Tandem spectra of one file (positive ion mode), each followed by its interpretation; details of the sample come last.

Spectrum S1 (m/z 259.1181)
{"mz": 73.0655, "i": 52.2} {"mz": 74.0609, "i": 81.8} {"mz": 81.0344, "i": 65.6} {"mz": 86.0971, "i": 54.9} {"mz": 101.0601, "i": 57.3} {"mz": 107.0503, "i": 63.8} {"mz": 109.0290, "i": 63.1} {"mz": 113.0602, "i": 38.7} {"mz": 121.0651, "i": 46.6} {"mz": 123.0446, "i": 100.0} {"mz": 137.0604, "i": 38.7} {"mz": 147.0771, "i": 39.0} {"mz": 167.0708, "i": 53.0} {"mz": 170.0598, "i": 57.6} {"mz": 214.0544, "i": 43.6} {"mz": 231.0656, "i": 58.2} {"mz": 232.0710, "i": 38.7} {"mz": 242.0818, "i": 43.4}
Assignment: Precursor loses C6H10O4 to 113.0602. Small ions: 137.0604 C8H9O2+, 123.0446 C7H7O2+, 121.0651 C8H9O+, 113.0602 C6H9O2+, 109.0290 C6H5O2+, 101.0601 C5H9O2+, 86.0971 C5H12N+, 81.0344 C5H5O+, 74.0609 C3H8NO+, 73.0655 C4H9O+. tR 5.5 min.

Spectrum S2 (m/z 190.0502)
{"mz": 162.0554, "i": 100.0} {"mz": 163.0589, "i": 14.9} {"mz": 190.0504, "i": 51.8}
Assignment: Tentatively Kynurenic acid, O=C(O)c1cc(=O)c2ccccc2[nH]1 (C10H7NO3, [M+H]+). tR 5.5 min.
Ranked candidates for C10H7NO3 [M+H]+: 65% Kynurenic acid, O=C(O)c1cc(=O)c2ccccc2[nH]1; 5% 8-hydroxy-2-quinolinecarboxylic acid, O=C(O)c1ccc2cccc(O)c2n1; 30% something else
Peak assignments: 190.0504: C10H8NO3+ (precursor); 162.0554: C9H8NO2+ (loss of CO)

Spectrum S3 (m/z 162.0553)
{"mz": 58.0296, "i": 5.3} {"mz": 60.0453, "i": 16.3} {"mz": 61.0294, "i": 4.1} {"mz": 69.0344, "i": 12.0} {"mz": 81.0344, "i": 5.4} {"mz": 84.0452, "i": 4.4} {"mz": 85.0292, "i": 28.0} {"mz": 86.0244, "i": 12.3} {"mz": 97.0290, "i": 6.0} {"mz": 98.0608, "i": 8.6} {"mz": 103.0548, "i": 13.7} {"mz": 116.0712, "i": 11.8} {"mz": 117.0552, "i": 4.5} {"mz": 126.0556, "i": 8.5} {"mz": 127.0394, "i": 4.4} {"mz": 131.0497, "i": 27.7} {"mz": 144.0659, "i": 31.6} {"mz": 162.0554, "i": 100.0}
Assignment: Ion formula probably C9H8NO2+. tR 5.5 min.

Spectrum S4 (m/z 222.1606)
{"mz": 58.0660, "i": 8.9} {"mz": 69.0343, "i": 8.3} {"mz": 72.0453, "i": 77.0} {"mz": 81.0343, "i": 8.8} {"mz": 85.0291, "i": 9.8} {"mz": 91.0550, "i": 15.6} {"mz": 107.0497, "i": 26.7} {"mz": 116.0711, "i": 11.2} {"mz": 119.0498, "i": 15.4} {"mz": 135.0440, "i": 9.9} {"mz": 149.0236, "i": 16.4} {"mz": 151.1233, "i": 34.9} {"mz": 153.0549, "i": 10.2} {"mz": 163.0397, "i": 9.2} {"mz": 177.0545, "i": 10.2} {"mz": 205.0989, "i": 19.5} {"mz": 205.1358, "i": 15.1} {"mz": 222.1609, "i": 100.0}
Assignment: Ion formula probably C12H20N3O+. tR 5.5 min.
Peak assignments: 222.1609: C12H20N3O+ (precursor); 151.1233: C9H15N2+ (loss of C3H5NO); 119.0498: C8H7O+; 107.0497: C7H7O+; 91.0550: C7H7+; 81.0343: C5H5O+; 72.0453: C3H6NO+; 69.0343: C4H5O+; 58.0660: C3H8N+

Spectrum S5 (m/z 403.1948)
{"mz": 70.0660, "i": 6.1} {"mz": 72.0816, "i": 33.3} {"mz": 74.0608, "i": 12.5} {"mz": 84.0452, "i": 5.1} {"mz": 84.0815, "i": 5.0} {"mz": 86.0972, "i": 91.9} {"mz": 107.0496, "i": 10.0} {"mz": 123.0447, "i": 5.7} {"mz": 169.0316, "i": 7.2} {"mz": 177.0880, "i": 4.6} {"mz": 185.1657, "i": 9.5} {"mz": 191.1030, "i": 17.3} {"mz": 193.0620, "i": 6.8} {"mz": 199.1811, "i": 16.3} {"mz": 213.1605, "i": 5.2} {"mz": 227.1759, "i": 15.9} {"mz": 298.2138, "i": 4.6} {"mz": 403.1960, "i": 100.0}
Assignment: Small ions: 123.0447 C7H7O2+, 107.0496 C7H7O+, 86.0972 C5H12N+, 84.0815 C5H10N+, 84.0452 C4H6NO+, 74.0608 C3H8NO+, 72.0816 C4H10N+, 70.0660 C4H8N+. tR 5.5 min.

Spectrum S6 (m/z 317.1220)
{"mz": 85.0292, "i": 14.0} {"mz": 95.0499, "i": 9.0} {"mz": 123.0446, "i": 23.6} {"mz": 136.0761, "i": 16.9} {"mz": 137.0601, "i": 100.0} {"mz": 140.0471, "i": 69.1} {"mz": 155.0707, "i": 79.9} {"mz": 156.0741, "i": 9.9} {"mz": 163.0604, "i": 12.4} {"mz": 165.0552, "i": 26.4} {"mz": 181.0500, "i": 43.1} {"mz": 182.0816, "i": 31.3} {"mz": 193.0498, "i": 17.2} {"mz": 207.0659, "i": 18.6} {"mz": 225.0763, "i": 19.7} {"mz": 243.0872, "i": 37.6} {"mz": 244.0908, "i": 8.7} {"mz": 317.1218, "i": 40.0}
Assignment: Small ions: 155.0707 C8H11O3+, 136.0761 C8H10NO+, 123.0446 C7H7O2+, 95.0499 C6H7O+, 85.0292 C4H5O2+. Candidate ion formulas, none certain: C12H22NaO8+ 0.08. tR 5.6 min.

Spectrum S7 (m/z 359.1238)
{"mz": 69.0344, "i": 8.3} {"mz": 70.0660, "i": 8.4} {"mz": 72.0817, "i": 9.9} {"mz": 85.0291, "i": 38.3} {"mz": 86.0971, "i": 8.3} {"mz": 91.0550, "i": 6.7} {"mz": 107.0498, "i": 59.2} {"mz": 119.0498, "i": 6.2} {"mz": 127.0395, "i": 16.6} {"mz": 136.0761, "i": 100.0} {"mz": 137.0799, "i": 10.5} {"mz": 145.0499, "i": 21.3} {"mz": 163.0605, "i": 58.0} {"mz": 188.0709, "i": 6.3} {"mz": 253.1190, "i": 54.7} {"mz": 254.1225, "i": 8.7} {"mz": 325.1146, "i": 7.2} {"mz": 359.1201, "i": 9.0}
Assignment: Small ions: 136.0761 C8H10NO+, 127.0395 C6H7O3+, 107.0498 C7H7O+, 91.0550 C7H7+, 86.0971 C5H12N+, 85.0291 C4H5O2+, 72.0817 C4H10N+, 70.0660 C4H8N+, 69.0344 C4H5O+. Candidate ion formulas, none certain: C18H19N2O6+ 0.17. tR 5.6 min.

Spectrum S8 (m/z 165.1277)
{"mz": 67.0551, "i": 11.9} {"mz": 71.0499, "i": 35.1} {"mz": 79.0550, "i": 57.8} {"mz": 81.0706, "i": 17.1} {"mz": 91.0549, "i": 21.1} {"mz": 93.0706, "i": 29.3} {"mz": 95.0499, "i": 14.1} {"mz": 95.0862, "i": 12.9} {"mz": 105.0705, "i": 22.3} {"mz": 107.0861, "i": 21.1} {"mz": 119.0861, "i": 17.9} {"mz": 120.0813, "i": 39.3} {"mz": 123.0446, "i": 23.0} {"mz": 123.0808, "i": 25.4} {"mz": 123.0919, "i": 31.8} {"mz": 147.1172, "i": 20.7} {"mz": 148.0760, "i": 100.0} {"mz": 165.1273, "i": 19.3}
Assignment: Precursor loses H2O to 147.1172, C3H6 to 123.0808, C2H6O to 119.0861. Small ions: 147.1172 C11H15+, 123.0919 C7H11N2+, 123.0808 C8H11O+, 120.0813 C8H10N+, 119.0861 C9H11+, 107.0861 C8H11+, 105.0705 C8H9+, 95.0862 C7H11+, 95.0499 C6H7O+, 93.0706 C7H9+, 91.0549 C7H7+, 81.0706 C6H9+, 79.0550 C6H7+, 71.0499 C4H7O+, 67.0551 C5H7+. tR 5.6 min.

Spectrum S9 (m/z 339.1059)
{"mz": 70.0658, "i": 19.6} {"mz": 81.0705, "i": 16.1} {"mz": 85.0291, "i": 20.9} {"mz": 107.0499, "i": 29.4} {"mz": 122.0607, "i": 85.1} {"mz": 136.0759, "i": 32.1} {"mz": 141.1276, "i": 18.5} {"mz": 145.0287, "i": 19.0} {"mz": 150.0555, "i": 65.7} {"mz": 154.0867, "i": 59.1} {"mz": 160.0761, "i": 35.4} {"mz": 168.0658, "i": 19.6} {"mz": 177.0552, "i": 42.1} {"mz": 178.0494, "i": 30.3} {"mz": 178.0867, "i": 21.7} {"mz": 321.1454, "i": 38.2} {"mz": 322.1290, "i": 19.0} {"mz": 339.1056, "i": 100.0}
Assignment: Small ions: 160.0761 C10H10NO+, 154.0867 C8H12NO2+, 136.0759 C8H10NO+, 122.0607 C7H8NO+, 107.0499 C7H7O+, 85.0291 C4H5O2+, 81.0705 C6H9+, 70.0658 C4H8N+. tR 5.6 min.

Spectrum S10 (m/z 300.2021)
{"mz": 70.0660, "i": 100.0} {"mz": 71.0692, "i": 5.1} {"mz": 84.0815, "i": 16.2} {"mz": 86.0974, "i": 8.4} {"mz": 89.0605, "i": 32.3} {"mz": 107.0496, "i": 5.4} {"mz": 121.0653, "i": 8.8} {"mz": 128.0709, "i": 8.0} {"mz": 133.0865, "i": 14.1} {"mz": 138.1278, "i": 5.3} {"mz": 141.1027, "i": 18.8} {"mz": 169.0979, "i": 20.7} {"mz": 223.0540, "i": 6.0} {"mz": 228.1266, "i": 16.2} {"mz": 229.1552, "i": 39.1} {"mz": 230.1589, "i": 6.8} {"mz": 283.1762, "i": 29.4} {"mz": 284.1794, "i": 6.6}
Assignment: Ion formula probably C12H30NO7+. Another ion of the same compound would help confirm this. tR 5.6 min.
Peak assignments: 283.1762: C12H27O7+ (loss of NH3); 133.0865: C6H13O3+; 121.0653: C8H9O+; 107.0496: C7H7O+; 89.0605: C4H9O2+

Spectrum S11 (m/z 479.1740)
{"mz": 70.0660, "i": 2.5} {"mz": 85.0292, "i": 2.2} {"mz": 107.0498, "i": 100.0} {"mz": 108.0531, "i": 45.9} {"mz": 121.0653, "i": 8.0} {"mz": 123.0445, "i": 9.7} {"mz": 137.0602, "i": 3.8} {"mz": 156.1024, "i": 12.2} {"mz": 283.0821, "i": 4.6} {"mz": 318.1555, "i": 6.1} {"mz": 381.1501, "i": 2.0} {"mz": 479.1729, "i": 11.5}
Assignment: Likely formula C18H32O13 ([M+Na]+, ion C18H32NaO13+). Another ion of the same compound would help confirm this. tR 5.6 min.
Peak assignments: 479.1729: C18H32NaO13+ (precursor); 123.0445: C7H7O2+; 121.0653: C8H9O+; 107.0498: C7H7O+

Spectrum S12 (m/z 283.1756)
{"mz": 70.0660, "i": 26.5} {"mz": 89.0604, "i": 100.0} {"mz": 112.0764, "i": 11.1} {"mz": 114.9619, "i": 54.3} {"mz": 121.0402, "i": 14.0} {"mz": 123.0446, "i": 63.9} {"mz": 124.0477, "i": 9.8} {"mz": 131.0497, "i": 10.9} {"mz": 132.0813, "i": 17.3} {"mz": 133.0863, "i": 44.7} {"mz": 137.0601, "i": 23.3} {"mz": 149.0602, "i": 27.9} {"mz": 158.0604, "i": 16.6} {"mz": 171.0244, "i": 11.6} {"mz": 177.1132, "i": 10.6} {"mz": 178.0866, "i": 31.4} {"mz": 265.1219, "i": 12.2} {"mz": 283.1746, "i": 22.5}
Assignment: Small ions: 133.0863 C6H13O3+, 132.0813 C9H10N+, 112.0764 C6H10NO+, 89.0604 C4H9O2+, 70.0660 C4H8N+. tR 5.6 min.

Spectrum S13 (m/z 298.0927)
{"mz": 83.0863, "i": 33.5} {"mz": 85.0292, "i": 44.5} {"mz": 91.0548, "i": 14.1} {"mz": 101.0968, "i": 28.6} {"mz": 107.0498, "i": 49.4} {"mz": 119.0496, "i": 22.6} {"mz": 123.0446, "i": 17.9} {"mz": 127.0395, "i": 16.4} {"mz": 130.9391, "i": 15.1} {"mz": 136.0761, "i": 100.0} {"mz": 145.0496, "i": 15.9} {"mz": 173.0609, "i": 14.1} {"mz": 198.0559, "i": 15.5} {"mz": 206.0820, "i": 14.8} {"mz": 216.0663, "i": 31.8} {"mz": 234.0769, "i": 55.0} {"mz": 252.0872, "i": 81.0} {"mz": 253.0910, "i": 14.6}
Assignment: [M+H]+ of C13H15NO7; a weak lead is O=C(O)CC(O)C(=O)NC(Cc1ccc(O)cc1)C(=O)O or something close to it. Likely class: Carboxylic acids and derivatives. tR 5.6 min.
Ranked candidates for C13H15NO7 [M+H]+: 28% O=C(O)CC(O)C(=O)NC(Cc1ccc(O)cc1)C(=O)O; 4% O=C(CC(O)C(=O)O)NC(Cc1ccc(O)cc1)C(=O)O (in silico); 68% something else
Peak assignments: 252.0872: C12H14NO5+ (loss of CH2O2); 234.0769: C12H12NO4+ (loss of CH2O2 + H2O); 216.0663: C12H10NO3+ (loss of CH6O4); 206.0820: C11H12NO3+ (loss of C2H4O4); 198.0559: C12H8NO2+; 173.0609: C11H9O2+; 145.0496: C6H9O4+; 136.0761: C8H10NO+; 127.0395: C6H7O3+; 123.0446: C7H7O2+; 119.0496: C8H7O+; 107.0498: C7H7O+; 91.0548: C7H7+; 85.0292: C4H5O2+; 83.0863: C6H11+

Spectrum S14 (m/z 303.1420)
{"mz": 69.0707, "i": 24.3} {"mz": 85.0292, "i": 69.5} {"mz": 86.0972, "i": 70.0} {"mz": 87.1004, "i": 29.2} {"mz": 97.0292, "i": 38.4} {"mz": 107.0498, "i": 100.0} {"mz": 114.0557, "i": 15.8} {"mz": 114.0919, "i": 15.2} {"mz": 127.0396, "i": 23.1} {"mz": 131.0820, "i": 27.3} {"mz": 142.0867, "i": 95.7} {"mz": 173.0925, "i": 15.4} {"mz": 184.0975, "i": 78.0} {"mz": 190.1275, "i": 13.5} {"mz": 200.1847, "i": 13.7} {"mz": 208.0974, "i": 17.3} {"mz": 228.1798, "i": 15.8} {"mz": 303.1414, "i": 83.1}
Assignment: Small ions: 173.0925 C7H13N2O3+, 142.0867 C7H12NO2+, 131.0820 C5H11N2O2+, 114.0919 C6H12NO+, 114.0557 C5H8NO2+, 107.0498 C7H7O+, 97.0292 C5H5O2+, 86.0972 C5H12N+, 85.0292 C4H5O2+, 69.0707 C5H9+. Candidate ion formulas, none certain: C10H19N6O5+ 0.15. tR 5.6 min.

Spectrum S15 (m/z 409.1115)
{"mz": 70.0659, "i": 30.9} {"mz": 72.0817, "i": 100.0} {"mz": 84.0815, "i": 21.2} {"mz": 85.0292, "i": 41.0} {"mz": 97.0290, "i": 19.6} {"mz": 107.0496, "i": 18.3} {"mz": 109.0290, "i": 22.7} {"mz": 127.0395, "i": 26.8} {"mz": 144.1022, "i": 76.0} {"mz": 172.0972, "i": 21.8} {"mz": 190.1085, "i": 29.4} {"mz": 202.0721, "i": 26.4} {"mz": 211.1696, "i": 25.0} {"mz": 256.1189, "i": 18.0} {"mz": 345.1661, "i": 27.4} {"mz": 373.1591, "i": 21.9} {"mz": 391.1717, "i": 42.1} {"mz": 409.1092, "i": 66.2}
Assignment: Small ions: 144.1022 C7H14NO2+, 127.0395 C6H7O3+, 109.0290 C6H5O2+, 107.0496 C7H7O+, 97.0290 C5H5O2+, 85.0292 C4H5O2+, 84.0815 C5H10N+, 72.0817 C4H10N+, 70.0659 C4H8N+. tR 5.6 min.

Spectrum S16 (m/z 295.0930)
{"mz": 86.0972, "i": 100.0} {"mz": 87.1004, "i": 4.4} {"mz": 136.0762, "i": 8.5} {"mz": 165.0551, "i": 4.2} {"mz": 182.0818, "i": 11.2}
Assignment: Ion formula probably C13H15N2O6+. This scan alone may not settle the call. tR 5.7 min.

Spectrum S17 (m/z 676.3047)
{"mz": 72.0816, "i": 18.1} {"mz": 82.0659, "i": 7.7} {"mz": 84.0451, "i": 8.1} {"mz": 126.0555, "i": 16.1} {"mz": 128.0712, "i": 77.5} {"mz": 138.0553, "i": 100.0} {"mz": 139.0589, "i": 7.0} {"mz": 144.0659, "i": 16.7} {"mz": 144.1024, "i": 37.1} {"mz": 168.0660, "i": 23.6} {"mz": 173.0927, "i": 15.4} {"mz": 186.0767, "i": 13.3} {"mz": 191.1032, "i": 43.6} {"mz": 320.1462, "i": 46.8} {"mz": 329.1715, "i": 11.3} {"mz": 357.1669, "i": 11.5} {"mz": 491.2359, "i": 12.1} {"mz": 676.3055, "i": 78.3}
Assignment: Likely formula C28H45N5O14 ([M+H]+, ion C28H46N5O14+). tR 5.7 min.
Ranked candidates for C28H45N5O14 [M+H]+: 12% CC(=O)NC1C2OCC(O2)C(O)C1OC(C)C(=O)NC(C(=O)NC(CCC(=O)NC(CCCC(N)C(=O)O)C(=O)O)C(=O)O)C(C)C (in silico); 88% something else
Peak assignments: 676.3055: C28H46N5O14+ (precursor); 357.1669: C16H25N2O7+; 191.1032: C7H15N2O4+; 186.0767: C8H12NO4+; 173.0927: C7H13N2O3+; 168.0660: C8H10NO3+; 144.1024: C7H14NO2+; 144.0659: C6H10NO3+; 138.0553: C7H8NO2+; 128.0712: C6H10NO2+; 126.0555: C6H8NO2+; 84.0451: C4H6NO+; 82.0659: C5H8N+; 72.0816: C4H10N+

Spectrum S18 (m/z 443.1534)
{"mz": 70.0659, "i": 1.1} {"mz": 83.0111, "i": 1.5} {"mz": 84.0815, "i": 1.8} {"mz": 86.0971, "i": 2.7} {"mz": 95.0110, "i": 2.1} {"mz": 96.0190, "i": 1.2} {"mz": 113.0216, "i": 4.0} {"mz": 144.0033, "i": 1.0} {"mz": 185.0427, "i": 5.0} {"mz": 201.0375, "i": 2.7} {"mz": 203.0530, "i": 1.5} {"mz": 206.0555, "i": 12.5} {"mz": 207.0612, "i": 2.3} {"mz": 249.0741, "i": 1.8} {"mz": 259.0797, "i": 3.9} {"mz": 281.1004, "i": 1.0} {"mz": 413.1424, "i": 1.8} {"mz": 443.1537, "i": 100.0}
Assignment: Small ions: 86.0971 C5H12N+, 84.0815 C5H10N+, 70.0659 C4H8N+. tR 5.7 min.

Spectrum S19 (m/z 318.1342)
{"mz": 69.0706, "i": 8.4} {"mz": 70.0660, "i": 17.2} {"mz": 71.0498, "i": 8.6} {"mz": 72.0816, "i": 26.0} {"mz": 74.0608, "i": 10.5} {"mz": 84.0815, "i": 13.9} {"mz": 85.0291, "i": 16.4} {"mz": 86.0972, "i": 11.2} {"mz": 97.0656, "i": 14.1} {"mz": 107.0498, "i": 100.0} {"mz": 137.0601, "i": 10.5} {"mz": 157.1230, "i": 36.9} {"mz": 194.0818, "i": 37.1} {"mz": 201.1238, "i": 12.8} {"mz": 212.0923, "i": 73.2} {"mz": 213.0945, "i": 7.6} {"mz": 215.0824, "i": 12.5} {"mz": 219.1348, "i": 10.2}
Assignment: Ion formula probably C17H20NO5+. tR 5.7 min.
Peak assignments: 212.0923: C10H14NO4+; 194.0818: C10H12NO3+; 137.0601: C8H9O2+; 107.0498: C7H7O+; 97.0656: C6H9O+; 86.0972: C5H12N+; 85.0291: C4H5O2+; 84.0815: C5H10N+; 74.0608: C3H8NO+; 72.0816: C4H10N+; 71.0498: C4H7O+; 70.0660: C4H8N+; 69.0706: C5H9+

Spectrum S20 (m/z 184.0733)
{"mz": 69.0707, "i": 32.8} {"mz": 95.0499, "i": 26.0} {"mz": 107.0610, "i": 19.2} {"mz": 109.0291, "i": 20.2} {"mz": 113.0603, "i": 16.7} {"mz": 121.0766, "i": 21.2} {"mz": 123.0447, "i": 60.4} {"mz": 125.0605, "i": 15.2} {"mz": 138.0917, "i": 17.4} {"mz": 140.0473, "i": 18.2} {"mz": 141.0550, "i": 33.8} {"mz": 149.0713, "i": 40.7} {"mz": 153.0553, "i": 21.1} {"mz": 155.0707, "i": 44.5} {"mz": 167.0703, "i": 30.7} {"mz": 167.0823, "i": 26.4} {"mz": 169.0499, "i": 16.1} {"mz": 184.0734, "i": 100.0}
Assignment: Small ions: 155.0707 C8H11O3+, 153.0553 C8H9O3+, 141.0550 C7H9O3+, 125.0605 C7H9O2+, 123.0447 C7H7O2+, 121.0766 C7H9N2+, 113.0603 C6H9O2+, 109.0291 C6H5O2+, 107.0610 C6H7N2+, 95.0499 C6H7O+, 69.0707 C5H9+. tR 5.7 min.

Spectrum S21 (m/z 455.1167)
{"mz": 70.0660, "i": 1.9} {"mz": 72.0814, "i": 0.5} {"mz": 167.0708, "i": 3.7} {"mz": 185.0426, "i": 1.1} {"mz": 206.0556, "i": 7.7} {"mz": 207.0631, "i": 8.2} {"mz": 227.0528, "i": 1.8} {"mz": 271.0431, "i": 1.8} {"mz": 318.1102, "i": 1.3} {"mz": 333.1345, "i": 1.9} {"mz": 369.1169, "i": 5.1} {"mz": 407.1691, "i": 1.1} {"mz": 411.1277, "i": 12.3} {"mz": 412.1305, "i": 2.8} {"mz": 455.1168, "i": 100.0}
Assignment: Precursor loses CO2 to 411.1277, C3H2O3 to 369.1169. Small ions: 70.0660 C4H8N+. Candidate ion formulas, none certain: C16H27N2O9S2+ 0.18. tR 5.7 min.

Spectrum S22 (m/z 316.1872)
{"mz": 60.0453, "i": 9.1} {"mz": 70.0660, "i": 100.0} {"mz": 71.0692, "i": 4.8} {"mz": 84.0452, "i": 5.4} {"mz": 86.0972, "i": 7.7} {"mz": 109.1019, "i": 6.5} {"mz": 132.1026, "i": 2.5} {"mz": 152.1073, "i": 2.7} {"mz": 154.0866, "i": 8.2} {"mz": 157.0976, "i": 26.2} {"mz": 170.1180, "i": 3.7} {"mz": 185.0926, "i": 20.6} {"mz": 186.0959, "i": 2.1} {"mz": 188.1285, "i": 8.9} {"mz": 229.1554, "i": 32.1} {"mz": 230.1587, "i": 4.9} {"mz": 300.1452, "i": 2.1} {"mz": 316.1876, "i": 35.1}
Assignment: [M+H]+ of C14H25N3O5; a weak lead is Ser-Pro-Ile, CCC(C)C(NC(=O)C1CCCN1C(=O)C(N)CO)C(=O)O or something close to it. tR 5.7 min.
Ranked candidates for C14H25N3O5 [M+H]+: 54% Ser-Pro-Ile, CCC(C)C(NC(=O)C1CCCN1C(=O)C(N)CO)C(=O)O; 10% Ser-Pro-Leu, CC(C)CC(NC(=O)C1CCCN1C(=O)C(N)CO)C(=O)O; 36% something else
Peak assignments: 316.1876: C14H26N3O5+ (precursor); 229.1554: C11H21N2O3+ (loss of C3H5NO2); 188.1285: C9H18NO3+; 185.0926: C8H13N2O3+; 157.0976: C7H13N2O2+; 154.0866: C8H12NO2+; 109.1019: C8H13+; 86.0972: C5H12N+; 84.0452: C4H6NO+; 70.0660: C4H8N+; 60.0453: C2H6NO+

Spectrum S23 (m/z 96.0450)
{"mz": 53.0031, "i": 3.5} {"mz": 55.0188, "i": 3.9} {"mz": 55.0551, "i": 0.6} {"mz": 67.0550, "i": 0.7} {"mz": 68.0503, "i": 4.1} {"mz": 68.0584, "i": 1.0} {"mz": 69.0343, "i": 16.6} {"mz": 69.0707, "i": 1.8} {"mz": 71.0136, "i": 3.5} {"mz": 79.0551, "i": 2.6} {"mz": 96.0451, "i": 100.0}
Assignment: Precursor loses HCN to 69.0343, CO to 68.0503. Small ions: 69.0343 C4H5O+, 68.0503 C4H6N+. tR 5.7 min.

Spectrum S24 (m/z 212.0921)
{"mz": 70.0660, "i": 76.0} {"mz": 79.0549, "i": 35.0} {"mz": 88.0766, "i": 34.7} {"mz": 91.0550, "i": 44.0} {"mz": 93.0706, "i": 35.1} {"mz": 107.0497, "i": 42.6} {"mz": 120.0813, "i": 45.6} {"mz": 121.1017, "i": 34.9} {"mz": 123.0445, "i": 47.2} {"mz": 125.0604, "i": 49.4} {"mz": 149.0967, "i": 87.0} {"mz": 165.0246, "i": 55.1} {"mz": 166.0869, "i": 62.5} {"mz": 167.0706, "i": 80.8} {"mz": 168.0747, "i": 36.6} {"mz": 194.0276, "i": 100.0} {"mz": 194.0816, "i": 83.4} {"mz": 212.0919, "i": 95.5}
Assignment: Composition C10H14NO4+; not identified further. tR 5.7 min.
Peak assignments: 212.0919: C10H14NO4+ (precursor); 194.0816: C10H12NO3+ (loss of H2O); 167.0706: C9H11O3+ (loss of CH3NO); 166.0869: C9H12NO2+ (loss of CH2O2); 125.0604: C7H9O2+ (loss of C3H5NO2); 123.0445: C7H7O2+ (loss of C3H7NO2); 121.1017: C9H13+ (loss of CHNO4); 120.0813: C8H10N+ (loss of C2H4O4); 107.0497: C7H7O+; 93.0706: C7H9+; 91.0550: C7H7+; 88.0766: C4H10NO+; 79.0549: C6H7+; 70.0660: C4H8N+

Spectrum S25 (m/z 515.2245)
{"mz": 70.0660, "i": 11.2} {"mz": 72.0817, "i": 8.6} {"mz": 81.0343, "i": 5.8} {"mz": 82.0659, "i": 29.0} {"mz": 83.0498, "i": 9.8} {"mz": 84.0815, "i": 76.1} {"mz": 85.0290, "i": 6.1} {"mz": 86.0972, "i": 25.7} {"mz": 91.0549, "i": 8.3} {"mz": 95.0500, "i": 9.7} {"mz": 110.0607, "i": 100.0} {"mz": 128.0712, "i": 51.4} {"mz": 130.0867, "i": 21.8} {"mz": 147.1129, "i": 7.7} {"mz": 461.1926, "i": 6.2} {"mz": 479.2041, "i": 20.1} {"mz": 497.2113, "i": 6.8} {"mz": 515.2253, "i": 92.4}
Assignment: Precursor loses 2 H2O to 479.2041. Candidate ion formulas, none certain: C23H35N2O11+ 0.80. Assuming C23H35N2O11+: assigned ions: 479.2041 C23H31N2O9+, 147.1129 C6H15N2O2+, 130.0867 C6H12NO2+, 128.0712 C6H10NO2+, 110.0607 C6H8NO+, 95.0500 C6H7O+, 91.0549 C7H7+, 86.0972 C5H12N+, 85.0290 C4H5O2+, 84.0815 C5H10N+, 83.0498 C5H7O+, 82.0659 C5H8N+, 81.0343 C5H5O+, 72.0817 C4H10N+, 70.0660 C4H8N+. tR 5.7 min.

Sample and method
Sample origin: Cyrtopodium glutiniferum
Acquired on: Q Exactive Plus
Study design: Extracts of the orchid Cyrtopodium glutiniferum from the Brazilian Atlantic Forest were profiled by LC-MS for bioprospecting of potentially therapeutic compounds. Runs come from two sample groups, each with three samples injected in triplicate.
Preparation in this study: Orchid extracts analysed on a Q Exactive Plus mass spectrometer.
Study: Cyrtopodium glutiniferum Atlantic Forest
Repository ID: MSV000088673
